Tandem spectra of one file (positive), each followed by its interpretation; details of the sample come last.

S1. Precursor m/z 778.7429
368.3894 100 C24H50NO+
732.6463 7
617.5494 6
552.4740 6 C37H62NO2+
552.5072 6
262.2376 4
262.2696 4
195.0333 3
743.5673 3
Call: Ion formula probably C53H96NO2+. Elutes at 10.3 min.

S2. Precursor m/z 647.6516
383.3980 100 C24H51N2O+
381.3816 94 C24H49N2O+
588.4478 50
476.3139 32
364.3562 31 C24H46NO+
366.3714 28 C24H48NO+
100.1127 26 C6H14N+
532.3784 18
475.3105 14
531.3843 11
474.4751 10
420.2650 7
587.4314 7
117.1398 6 C6H17N2+
612.5092 6
475.3355 6
594.4667 6
587.4691 6
Call: Ion formula probably C42H83N2O2+. This ion alone may not settle the call. Elutes at 10.5 min.

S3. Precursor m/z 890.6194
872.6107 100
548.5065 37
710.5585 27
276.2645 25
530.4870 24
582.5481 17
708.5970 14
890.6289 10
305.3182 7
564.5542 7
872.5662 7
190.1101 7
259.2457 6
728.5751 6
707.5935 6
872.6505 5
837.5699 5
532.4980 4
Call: Precursor loses H2O to 872.6107, C6H12O6 to 710.5585. No formula scored well. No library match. Elutes at 10.5 min.

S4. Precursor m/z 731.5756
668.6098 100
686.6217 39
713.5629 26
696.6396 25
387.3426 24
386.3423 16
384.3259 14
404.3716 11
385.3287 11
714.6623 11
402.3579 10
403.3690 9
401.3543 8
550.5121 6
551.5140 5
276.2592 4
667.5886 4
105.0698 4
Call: Ion formula probably C40H79N2O9+. This ion alone may not settle the call. Some main peaks are unassigned, so the spectrum may be mixed. Elutes at 10.7 min.

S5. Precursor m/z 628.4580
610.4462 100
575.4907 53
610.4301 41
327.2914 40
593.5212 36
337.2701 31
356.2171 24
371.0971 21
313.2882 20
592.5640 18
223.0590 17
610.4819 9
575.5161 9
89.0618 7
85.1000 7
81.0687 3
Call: Precursor loses H2O to 610.4462. By mass alone: 85.1000 C6H13+. No formula scored well. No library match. Elutes at 10.8 min.

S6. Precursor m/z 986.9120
667.6030 100
666.5989 89 C41H80NO5+
668.6053 89
968.8683 61
402.3555 30 C23H48NO4+
385.3288 27 C23H45O4+
950.8585 24
401.3532 24
384.3252 23 C26H42NO+
665.5967 23
403.3600 19 C27H47O2+
685.6096 18 C45H81O4+
386.3330 14
686.6141 12 C44H80NO4+
684.6087 7 C41H82NO6+
404.3628 6
969.8775 6 C63H117O6+ loss of NH3
984.8925 4
Call: The ion is C63H120NO6+. Likely class: Glycerolipids. Elutes at 10.8 min.

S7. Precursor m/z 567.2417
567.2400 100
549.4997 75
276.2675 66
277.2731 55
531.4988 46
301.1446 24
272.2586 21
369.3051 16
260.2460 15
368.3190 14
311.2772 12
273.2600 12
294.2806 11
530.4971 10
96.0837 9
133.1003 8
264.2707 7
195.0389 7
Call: No formula scored well. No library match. Elutes at 10.9 min.

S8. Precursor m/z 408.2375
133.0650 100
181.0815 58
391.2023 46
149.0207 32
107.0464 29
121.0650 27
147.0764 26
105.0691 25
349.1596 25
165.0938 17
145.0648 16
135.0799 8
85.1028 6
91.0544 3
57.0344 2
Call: Ion C22H34NO6+, likely [M+NH4]+ of C22H30O6; structure open. Elutes at 11.1 min.

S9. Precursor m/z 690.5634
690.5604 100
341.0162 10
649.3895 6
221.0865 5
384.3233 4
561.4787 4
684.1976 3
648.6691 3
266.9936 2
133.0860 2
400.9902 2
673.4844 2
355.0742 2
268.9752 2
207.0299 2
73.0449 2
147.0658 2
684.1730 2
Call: No formula scored well. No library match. Elutes at 11.2 min.

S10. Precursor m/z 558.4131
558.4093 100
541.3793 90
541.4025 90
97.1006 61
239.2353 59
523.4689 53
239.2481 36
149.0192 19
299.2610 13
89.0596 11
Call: By mass alone: 97.1006 C7H13+, 89.0596 C4H9O2+. No formula scored well. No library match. Elutes at 11.2 min.

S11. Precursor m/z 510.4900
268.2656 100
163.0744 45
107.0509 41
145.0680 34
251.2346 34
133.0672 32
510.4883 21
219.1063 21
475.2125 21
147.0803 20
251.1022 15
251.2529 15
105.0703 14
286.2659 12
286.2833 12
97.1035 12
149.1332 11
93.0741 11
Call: Ion formula probably C32H64NO3+. This ion alone may not settle the call. Elutes at 11.3 min.

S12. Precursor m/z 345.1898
345.1886 100 precursor
155.0710 18 C8H11O3+ loss of C7H19NaO4
83.0484 6 C5H7O+
101.0599 6 C5H9O2+
173.0866 6
173.0764 2
Call: Ion C15H30NaO7+, likely [M+Na]+ of C15H30O7; structure open. This ion alone may not settle the call. Elutes at 11.3 min.

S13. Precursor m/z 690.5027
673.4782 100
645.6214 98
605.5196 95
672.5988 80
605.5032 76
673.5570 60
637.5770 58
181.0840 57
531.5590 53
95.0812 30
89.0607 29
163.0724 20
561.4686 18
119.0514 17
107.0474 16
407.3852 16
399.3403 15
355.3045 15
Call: Precursor loses NH3 to 673.4782. By mass alone: 89.0607 C4H9O2+. Possible markers: 89.0607 (polyethylene glycol unit). No formula scored well. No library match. Elutes at 11.4 min.

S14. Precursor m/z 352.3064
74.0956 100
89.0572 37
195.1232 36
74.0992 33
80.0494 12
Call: By mass alone: 80.0494 C5H6N+, 74.0956 C4H12N+. No formula scored well. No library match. Elutes at 11.4 min.

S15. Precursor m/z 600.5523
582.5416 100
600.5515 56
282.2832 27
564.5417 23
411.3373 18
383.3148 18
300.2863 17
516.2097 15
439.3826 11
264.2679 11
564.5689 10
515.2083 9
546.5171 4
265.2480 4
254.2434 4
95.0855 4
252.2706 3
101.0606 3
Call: Ion formula probably C36H74NO5+. This ion alone may not settle the call. Elutes at 11.4 min.

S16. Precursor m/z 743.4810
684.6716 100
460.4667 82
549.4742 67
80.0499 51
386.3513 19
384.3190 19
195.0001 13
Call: Ion formula probably C38H73NaO10P+. This ion alone may not settle the call. Elutes at 11.5 min.

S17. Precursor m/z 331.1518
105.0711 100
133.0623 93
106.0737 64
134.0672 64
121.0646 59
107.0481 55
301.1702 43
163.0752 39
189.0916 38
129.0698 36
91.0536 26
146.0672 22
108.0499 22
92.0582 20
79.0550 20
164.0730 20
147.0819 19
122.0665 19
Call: Ion C19H23O5+, likely [M+H]+ of C19H22O5; structure open. Elutes at 11.5 min.

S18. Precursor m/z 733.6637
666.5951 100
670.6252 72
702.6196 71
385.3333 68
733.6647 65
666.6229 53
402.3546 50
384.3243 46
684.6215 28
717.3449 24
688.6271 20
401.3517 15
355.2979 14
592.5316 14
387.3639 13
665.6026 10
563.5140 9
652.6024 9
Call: Precursor loses CH5N to 702.6196. No formula scored well. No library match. Elutes at 11.6 min.

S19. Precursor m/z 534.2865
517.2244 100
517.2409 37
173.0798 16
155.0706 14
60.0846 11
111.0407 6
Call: Ion formula probably C32H40NO6+. This ion alone may not settle the call. Elutes at 11.6 min.

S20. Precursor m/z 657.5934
639.5794 100 C42H75N2O2+ loss of H2O
358.3127 43 C24H40NO+
384.3264 28 C26H42NO+
401.3531 26 C26H45N2O+
657.5996 14 precursor
515.1849 12
375.3415 8
105.0721 6
622.5502 4 C42H72NO2+ loss of H2O + NH3
375.3583 3
640.5825 3
300.2261 3
639.5427 3
375.3244 3
131.0855 2
355.2993 2
Call: Ion C42H77N2O3+, likely [M+H]+ of C42H76N2O3; structure open. Likely class: Fatty Acyls. Elutes at 11.6 min.

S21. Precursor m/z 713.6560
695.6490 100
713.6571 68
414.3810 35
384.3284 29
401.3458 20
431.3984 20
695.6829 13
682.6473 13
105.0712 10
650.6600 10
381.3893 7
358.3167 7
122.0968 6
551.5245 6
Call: Precursor loses H2O to 695.6490. Candidate ion formulas, none certain: C46H85N2O3+ (80% of fragment height). If right, neutral C46H84N2O3, [M+H]+. Under C46H85N2O3+: main product ions: 695.6490 C46H83N2O2+, 431.3984 C28H51N2O+, 384.3284 C26H42NO+, 122.0968 C8H12N+, 105.0712 C8H9+. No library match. Elutes at 11.6 min.

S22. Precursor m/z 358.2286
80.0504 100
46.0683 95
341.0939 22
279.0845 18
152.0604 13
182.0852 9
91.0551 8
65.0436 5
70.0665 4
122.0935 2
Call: By mass alone: 91.0551 C7H7+, 80.0504 C5H6N+. No formula scored well. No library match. Elutes at 11.6 min.

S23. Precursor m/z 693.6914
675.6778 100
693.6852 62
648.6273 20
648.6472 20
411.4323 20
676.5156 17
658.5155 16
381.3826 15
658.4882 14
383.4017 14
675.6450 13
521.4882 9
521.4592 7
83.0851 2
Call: Precursor loses H2O to 675.6778. Candidate ion formulas, none certain: C44H89N2O3+ (64% of fragment height). If right, neutral C44H88N2O3, [M+H]+. Under C44H89N2O3+: assigned ions: 675.6778 C44H87N2O2+, 648.6273 C42H82NO3+, 521.4882 C34H65O3+, 411.4323 C26H55N2O+, 383.4017 C24H51N2O+, 381.3826 C24H49N2O+. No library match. Elutes at 11.8 min.

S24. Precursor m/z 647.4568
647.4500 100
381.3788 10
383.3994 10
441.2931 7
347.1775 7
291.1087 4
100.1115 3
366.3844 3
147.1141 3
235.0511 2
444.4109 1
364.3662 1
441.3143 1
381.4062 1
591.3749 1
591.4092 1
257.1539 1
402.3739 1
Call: By mass alone: 100.1115 C6H14N+. No formula scored well. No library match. Elutes at 12.0 min.

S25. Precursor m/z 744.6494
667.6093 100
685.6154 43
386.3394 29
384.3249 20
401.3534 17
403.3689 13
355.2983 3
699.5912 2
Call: Candidate ion formulas, none certain: C47H86NO5+ (95% of fragment height). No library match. Elutes at 12.0 min.

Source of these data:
Source given for the study: unidentified soil organisms
Acquired on: TripleTOF 5600
Sample: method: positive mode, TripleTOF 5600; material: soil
Study: Nitrogen deposition soil samples
